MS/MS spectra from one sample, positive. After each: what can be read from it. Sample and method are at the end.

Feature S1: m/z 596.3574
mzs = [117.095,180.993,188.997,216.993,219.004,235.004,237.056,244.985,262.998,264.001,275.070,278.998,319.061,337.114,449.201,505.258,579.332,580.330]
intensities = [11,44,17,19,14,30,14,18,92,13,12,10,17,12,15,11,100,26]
Ion formula probably C28H55NO10P+. Estimated probability 0.55. RT = 451 s.
Peaks:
- 188.997 = C6H6O5P+
- 216.993 = C7H6O6P+
- 244.985 = C8H6O7P+
- 579.332 = C28H52O10P+ loss of NH3
- 580.330 = C27H51NO10P+ loss of CH4

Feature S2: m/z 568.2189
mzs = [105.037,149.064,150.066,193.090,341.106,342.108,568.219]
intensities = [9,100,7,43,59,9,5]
The ion is C30H34NO10+. Likely class: Benzene and substituted derivatives. Estimated probability 0.99. RT = 362 s.
Peaks:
- 341.106 = C19H17O6+
- 568.219 = precursor

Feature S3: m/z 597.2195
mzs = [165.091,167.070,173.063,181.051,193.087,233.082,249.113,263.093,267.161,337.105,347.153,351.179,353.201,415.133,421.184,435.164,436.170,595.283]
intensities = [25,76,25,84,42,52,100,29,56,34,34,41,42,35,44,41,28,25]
Precursor loses C6H10O5 to 435.164, C6H8O6 to 421.184. RT = 174 s

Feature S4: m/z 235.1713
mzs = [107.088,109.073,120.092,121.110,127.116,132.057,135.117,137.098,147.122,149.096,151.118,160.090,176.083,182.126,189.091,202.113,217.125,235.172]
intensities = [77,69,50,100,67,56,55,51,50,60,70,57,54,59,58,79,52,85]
Ion formula probably C15H23O2+. Much of the strong signal is not assigned to this ion. RT = 231 s

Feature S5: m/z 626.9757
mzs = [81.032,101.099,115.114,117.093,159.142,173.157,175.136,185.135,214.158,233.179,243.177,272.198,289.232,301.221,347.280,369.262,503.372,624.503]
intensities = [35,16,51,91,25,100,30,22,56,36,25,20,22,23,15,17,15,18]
Fragments with one fitting formula: 173.157 C10H21O2+, 115.114 C7H15O+. RT = 536 s

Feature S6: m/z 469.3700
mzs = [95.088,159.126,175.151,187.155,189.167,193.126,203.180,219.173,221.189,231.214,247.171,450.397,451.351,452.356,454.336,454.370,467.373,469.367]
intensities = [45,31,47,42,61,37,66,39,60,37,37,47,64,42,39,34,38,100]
Ion formula probably C31H49O3+. RT = 483 s

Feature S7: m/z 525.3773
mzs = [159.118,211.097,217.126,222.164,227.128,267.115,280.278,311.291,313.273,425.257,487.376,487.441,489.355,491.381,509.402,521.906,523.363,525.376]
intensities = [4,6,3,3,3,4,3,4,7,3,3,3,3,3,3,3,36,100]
Unknown. RT = 469 s

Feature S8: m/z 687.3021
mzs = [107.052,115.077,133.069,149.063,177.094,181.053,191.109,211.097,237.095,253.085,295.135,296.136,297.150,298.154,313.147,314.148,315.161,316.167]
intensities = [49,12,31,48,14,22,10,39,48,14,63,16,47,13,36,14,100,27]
No annotation. RT = 194 s

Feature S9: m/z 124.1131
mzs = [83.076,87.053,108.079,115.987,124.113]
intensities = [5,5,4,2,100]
Ion formula probably C8H14N+. RT = 575 s

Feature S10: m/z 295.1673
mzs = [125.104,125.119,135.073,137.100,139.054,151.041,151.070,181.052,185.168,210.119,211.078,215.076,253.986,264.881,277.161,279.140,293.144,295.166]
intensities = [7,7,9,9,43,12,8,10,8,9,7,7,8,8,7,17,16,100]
No annotation. RT = 171 s

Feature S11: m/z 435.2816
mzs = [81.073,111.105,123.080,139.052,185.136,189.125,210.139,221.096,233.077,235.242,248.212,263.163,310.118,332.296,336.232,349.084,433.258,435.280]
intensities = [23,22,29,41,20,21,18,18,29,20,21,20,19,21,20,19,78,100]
Unknown. RT = 292 s

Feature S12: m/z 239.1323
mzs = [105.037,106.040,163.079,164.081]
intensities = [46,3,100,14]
Ranked ion formulas (unconfirmed): C10H23O4S+ (score 0.14, explains 77%). RT = 242 s

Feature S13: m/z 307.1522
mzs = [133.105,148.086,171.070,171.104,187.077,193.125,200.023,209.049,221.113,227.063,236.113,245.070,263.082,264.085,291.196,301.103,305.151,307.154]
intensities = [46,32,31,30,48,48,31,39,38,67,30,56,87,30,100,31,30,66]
Ion formula probably C15H24NaO5+. The call may need more than this one scan. Much of the strong signal is not assigned to this ion. RT = 312 s

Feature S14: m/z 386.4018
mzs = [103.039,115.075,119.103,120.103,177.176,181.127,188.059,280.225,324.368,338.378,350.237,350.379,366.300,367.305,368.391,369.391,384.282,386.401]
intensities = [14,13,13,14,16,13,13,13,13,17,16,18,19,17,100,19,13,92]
Ion formula probably C24H52NO2+. Much of the strong signal is not assigned to this ion. RT = 446 s

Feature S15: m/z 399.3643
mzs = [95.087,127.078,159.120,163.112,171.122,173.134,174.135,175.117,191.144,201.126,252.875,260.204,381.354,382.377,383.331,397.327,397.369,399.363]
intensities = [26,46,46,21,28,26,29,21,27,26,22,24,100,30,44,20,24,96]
Ion formula probably C28H47O+. RT = 495 s

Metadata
Species: Homo sapiens
Acquired on: maXis
Preparation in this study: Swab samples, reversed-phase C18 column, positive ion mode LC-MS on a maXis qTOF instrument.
Sample: method: C18 column, positive mode, maXis; material: skin swab, navel
Data set: Surferbiome Morocco
Tags: surferbiome, americangut
Accession: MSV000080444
